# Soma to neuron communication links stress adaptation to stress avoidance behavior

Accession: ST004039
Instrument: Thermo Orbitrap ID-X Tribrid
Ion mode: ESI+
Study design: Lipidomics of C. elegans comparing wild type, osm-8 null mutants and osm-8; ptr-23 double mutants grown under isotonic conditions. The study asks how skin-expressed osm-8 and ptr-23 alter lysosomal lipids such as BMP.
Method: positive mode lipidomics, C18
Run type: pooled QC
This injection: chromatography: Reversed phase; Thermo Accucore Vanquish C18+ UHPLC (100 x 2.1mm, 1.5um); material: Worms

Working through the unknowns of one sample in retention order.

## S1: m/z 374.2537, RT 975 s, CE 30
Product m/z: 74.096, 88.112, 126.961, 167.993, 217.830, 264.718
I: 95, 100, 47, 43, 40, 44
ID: Ion formula probably C19H36NO6+. A better scan would help confirm this. The spectrum may be mixed.
Peaks: 74.096 C4H12N+; 88.112 C5H14N+

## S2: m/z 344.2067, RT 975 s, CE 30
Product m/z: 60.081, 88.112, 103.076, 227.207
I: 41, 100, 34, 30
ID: Ion formula probably C17H30NO6+. This ion alone may not settle the call. The spectrum may be mixed.
Peaks: 60.081 C3H10N+; 88.112 C5H14N+; 103.076 C5H11O2+

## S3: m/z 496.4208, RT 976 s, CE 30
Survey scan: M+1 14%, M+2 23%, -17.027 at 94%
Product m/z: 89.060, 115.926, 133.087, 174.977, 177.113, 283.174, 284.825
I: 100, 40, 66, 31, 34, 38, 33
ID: Likely formula C26H54O7 ([M+NH4]+, ion C26H58NO7+). Class: Organooxygen compounds. A better scan would help confirm this.
Peaks: 283.174 C12H27O7+
Possible structures for C26H54O7 [M+NH4]+ (probability): 3,6,9,12,15,18-Hexaoxadotriacontan-1-ol, CCCCCCCCCCCCCCOCCOCCOCCOCCOCCOCCO, p=0.42; something else, p=0.58

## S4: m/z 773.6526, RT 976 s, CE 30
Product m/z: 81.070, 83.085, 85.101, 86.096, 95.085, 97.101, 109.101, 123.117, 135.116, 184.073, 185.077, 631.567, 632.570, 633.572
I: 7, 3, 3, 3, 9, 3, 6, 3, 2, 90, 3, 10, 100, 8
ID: Composition C44H90N2O6P+; not identified further. The spectrum may be mixed.

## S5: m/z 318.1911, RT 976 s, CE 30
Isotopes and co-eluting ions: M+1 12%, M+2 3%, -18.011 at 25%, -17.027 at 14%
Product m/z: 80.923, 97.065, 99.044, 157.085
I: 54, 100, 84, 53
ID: Ion formula probably C15H28NO6+.
Peaks: 97.065 C6H9O+; 99.044 C5H7O2+; 157.085 C8H13O3+

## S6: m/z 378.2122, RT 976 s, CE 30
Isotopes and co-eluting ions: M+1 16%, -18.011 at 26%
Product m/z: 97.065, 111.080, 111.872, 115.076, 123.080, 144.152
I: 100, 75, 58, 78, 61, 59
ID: Composition C17H32NO8+; not identified further. A better scan would help confirm this.
Peaks: 97.065 C6H9O+; 111.080 C7H11O+; 115.076 C6H11O2+; 123.080 C8H11O+
Possible structures for C17H28O8 [M+NH4]+ (probability): C(OCC(COCC1CO1)(COCC1CO1)COCC1CO1)C1CO1, p=0.20; something else, p=0.80

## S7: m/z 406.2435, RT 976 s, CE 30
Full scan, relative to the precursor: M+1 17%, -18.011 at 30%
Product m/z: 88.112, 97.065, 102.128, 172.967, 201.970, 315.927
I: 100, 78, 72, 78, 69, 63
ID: Ion formula probably C19H36NO8+. A better scan would help confirm this.
Peaks: 97.065 C6H9O+

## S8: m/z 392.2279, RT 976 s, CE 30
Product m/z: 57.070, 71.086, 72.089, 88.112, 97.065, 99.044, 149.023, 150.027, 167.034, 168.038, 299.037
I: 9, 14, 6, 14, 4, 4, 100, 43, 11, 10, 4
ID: Ion formula probably C18H34NO8+. The call may need more than this one scan. The spectrum may be mixed.
Peaks: 57.070 C4H9+; 71.086 C5H11+; 97.065 C6H9O+; 99.044 C5H7O2+; 149.023 C8H5O3+; 167.034 C8H7O4+

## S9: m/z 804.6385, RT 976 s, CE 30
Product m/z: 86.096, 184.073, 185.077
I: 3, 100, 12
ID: A weak lead: PC 37:1, C45H88NO8P, [M+H]+. The selected precursor is its M+2 isotope peak. The spectrum may be mixed.

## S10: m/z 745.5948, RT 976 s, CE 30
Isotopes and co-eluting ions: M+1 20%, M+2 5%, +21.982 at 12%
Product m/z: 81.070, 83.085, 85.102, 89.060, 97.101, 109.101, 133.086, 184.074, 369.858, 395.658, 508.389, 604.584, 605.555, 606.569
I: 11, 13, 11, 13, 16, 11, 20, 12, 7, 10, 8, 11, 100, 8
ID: Ion formula probably C42H83NO7P+. The selected precursor is its M+1 isotope peak.

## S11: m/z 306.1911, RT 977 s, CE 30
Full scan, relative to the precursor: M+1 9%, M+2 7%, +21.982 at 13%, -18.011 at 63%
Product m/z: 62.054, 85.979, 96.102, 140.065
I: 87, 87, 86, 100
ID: Ion formula probably C14H28NO6+. This ion alone may not settle the call. Some main peaks are unassigned, so the spectrum may be mixed.

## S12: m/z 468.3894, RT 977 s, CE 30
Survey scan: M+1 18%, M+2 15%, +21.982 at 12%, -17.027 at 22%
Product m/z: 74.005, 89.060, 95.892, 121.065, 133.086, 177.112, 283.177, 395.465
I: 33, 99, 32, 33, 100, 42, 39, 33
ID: Likely formula C24H50O7 ([M+NH4]+, ion C24H54NO7+).
Peaks: 121.065 C8H9O+
Possible structures for C24H50O7 [M+NH4]+ (probability): Hexaethylene glycol monododecyl ether, CCCCCCCCCCCCOCCOCCOCCOCCOCCOCCO, p=0.14; CCCCCCCCCCC(C)OCCOCCOCCOCCOCCOCCO (in silico), p=0.10; CC(C)CC(C)CC(CC(C)C)OCCOCCOCCOCCOCCOCCO, p=0.05; something else, p=0.71

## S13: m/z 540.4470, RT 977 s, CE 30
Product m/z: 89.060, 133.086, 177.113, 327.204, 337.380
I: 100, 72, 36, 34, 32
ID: Tentatively CCCCCCCCCCCCCCOCCOCCOCCOCCOCCOCCOCCO or a related isomer (C28H58O8, [M+NH4]+). Class: Organooxygen compounds. The spectrum may be mixed.
Possible structures for C28H58O8 [M+NH4]+ (probability): CCCCCCCCCCCCCCOCCOCCOCCOCCOCCOCCOCCO, p=0.60; something else, p=0.40

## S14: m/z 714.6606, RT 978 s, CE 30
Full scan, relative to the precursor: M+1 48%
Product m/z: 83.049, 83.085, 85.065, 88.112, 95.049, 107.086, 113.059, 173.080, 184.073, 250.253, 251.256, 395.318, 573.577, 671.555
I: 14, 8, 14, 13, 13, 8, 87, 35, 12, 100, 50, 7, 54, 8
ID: Small ions: 173.080 C8H13O4+, 113.059 C6H9O2+, 107.086 C8H11+, 95.049 C6H7O+, 88.112 C5H14N+, 85.065 C5H9O+, 83.085 C6H11+, 83.049 C5H7O+.

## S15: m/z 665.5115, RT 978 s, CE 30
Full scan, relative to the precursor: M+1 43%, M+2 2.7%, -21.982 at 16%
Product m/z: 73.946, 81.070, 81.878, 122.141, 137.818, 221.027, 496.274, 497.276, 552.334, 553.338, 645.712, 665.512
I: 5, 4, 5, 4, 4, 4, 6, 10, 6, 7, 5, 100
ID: Composition C41H70NaO5+; not identified further. A better scan would help confirm this.

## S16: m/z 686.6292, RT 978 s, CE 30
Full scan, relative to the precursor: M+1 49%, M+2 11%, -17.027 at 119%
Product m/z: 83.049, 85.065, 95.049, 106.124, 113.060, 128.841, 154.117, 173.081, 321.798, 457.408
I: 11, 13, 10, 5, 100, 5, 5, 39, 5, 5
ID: Ion formula probably C41H84NO6+. A better scan would help confirm this.
Peaks: 83.049 C5H7O+; 85.065 C5H9O+; 95.049 C6H7O+; 113.060 C6H9O2+; 173.081 C8H13O4+

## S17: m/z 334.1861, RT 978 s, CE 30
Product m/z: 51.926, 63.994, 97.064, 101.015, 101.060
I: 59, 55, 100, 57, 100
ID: Composition C15H28NO7+; not identified further. A better scan would help confirm this. The spectrum may be mixed.
Peaks: 63.994 C4O+•; 97.064 C6H9O+; 101.060 C5H9O2+

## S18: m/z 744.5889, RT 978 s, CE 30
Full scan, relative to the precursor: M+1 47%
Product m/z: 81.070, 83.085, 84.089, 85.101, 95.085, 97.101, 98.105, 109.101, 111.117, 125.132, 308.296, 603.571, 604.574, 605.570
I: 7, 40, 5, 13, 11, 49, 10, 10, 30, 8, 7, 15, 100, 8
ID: Ion formula probably C42H83NO7P+.
Peaks: 81.070 C6H9+; 83.085 C6H11+; 85.101 C6H13+; 95.085 C7H11+; 97.101 C7H13+; 109.101 C8H13+; 111.117 C8H15+; 125.132 C9H17+; 603.571 C40H75O3+

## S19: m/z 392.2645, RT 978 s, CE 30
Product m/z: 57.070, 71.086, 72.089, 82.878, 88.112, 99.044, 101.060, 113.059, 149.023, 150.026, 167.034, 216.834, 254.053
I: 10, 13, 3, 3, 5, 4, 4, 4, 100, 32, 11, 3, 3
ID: Ion formula probably C19H38NO7+. This ion alone may not settle the call. The spectrum may be mixed.
Peaks: 57.070 C4H9+; 71.086 C5H11+; 88.112 C5H14N+; 99.044 C5H7O2+; 101.060 C5H9O2+; 113.059 C6H9O2+; 149.023 C8H5O3+; 167.034 C8H7O4+

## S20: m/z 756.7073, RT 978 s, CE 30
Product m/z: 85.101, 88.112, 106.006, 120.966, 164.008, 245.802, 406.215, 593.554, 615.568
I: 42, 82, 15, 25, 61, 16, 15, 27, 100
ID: Small ions: 88.112 C5H14N+, 85.101 C6H13+. The spectrum may be mixed.

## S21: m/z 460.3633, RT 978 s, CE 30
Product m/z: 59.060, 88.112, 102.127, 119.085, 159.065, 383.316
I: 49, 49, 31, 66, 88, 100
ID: Composition C25H50NO6+; not identified further. The spectrum may be mixed.
Peaks: 119.085 C9H11+; 159.065 C7H11O4+

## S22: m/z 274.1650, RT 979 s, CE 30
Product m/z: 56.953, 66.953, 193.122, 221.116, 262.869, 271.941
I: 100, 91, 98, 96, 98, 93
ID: Ion formula probably C13H24NO5+. A better scan would help confirm this. The spectrum may be mixed.

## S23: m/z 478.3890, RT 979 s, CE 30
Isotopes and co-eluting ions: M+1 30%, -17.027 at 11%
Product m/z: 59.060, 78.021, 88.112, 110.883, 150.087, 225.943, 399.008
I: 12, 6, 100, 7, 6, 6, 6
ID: Ion formula probably C29H52NO4+.
Peaks: 88.112 C5H14N+

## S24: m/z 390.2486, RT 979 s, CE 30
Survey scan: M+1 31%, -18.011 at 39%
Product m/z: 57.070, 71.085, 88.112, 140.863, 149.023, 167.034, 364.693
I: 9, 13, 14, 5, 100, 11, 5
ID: Small ions: 88.112 C5H14N+, 71.085 C5H11+, 57.070 C4H9+.

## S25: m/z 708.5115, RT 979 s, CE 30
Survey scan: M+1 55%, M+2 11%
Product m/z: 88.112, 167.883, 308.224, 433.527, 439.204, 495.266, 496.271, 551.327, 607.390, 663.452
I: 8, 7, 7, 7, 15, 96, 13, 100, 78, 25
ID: Mass differences fit C2H7N to 663.452. Small ions: 88.112 C5H14N+.

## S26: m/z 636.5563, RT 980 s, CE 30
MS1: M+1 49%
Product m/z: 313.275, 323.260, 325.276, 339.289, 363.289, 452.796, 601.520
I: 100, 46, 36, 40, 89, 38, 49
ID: Composition C39H74NO5+; not identified further.
Peaks: 323.260 C23H33N+•; 325.276 C23H35N+•; 339.289 C21H39O3+; 363.289 C23H39O3+

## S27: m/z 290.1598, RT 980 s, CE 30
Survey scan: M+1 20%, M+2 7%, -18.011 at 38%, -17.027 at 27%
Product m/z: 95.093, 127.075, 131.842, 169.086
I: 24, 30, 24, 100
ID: Ion formula probably C13H24NO6+.
Peaks: 127.075 C7H11O2+; 169.086 C9H13O3+
Possible structures for C13H23NO6 [M+H]+ (probability): diethyl 2-[(2S)-4-methyl-1-nitropentan-2-yl]propanedioate, CCOC(=O)C(C(=O)OCC)C(CC(C)C)C[N+](=O)[O-], p=0.18; something else, p=0.82

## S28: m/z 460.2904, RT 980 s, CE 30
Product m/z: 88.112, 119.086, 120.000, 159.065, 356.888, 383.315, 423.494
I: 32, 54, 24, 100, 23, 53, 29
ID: Small ions: 159.065 C7H11O4+, 119.086 C9H11+, 88.112 C5H14N+. The spectrum may be mixed.

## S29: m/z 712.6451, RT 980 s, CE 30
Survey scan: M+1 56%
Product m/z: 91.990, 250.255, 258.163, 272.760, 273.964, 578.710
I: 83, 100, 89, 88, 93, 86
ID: Ion formula probably C43H86NO6+. A better scan would help confirm this. Some main peaks are unassigned, so the spectrum may be mixed.
